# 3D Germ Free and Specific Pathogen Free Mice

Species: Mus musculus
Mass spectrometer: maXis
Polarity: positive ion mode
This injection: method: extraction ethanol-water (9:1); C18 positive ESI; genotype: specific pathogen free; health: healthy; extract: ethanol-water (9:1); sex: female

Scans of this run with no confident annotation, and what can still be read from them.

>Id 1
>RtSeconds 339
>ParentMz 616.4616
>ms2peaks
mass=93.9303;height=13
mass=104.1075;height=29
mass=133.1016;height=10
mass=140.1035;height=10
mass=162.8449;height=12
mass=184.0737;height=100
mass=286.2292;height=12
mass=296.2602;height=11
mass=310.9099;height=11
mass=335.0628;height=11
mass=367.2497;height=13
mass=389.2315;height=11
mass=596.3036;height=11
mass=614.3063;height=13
Fragments with one fitting formula: 133.1016 C10H13+, 104.1075 C5H14NO+. Ranked ion formulas (unconfirmed): C34H66NO6S+ (score 0.09, explains 60%).

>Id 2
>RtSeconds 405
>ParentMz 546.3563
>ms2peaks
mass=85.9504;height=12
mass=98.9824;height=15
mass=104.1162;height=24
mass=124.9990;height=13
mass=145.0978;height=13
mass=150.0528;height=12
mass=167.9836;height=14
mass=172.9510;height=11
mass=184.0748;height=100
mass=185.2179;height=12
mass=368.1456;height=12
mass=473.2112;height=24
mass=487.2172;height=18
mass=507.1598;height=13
Ion formula probably C28H53NO7P+.

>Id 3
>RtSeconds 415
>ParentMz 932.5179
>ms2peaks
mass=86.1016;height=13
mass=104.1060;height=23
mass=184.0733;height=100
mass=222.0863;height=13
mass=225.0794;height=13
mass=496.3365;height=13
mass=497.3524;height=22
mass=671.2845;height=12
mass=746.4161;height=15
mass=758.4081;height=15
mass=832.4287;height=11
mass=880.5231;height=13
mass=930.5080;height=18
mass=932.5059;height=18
Fragments with one fitting formula: 104.1060 C5H14NO+.

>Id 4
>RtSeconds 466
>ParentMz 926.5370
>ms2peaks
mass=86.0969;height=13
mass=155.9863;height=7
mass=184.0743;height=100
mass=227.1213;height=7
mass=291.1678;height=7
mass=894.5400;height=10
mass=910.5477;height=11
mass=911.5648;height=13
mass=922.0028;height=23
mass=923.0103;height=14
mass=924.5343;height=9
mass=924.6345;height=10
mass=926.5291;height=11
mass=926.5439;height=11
Ion formula probably C48H81NO14P+. Likely class: Glycerophospholipids. (p = 0.79)

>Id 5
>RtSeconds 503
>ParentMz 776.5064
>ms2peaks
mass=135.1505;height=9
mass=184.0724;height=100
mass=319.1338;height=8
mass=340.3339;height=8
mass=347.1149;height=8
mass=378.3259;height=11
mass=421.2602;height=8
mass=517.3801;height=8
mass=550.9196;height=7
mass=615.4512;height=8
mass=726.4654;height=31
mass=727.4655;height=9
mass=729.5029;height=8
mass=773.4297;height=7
Tentatively the lipid PS 34:2;O (C40H74NO11P, [M+H]+). (p = 0.57)

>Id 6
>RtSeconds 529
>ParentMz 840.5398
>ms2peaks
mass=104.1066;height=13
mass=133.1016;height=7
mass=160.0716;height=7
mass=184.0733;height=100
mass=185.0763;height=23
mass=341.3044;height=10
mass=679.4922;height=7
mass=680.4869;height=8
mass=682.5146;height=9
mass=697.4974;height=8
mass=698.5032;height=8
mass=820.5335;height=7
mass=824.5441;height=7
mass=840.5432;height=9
Fragments with one fitting formula: 133.1016 C10H13+, 104.1066 C5H14NO+.

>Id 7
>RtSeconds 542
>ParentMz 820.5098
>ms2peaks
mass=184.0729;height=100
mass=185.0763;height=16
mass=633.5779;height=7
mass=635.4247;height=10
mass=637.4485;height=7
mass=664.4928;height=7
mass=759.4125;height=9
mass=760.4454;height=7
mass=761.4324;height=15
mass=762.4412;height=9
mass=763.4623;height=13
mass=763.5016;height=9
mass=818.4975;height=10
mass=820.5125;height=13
Ion formula probably C43H76NNaO10P+. This ion alone may not settle the call. (p = 0.73)

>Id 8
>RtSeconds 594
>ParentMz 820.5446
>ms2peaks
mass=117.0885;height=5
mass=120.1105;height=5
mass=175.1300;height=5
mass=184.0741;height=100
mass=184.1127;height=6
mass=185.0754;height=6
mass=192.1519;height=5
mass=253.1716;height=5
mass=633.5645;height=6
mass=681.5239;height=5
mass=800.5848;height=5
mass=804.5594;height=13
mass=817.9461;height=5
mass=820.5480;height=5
Tentatively the lipid PC 38:7;O (C46H78NO9P, [M+H]+). (p = 0.57)

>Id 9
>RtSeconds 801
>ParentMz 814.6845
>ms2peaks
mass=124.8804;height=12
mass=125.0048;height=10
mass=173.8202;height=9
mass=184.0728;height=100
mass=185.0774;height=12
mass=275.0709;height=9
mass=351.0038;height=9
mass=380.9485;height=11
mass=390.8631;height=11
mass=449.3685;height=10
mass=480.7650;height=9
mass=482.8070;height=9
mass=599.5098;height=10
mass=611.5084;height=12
Tentatively the lipid SM 42:2;O2 (C47H93N2O6P, [M+H]+). The selected precursor is its M+1 isotope peak. (p = 0.59)
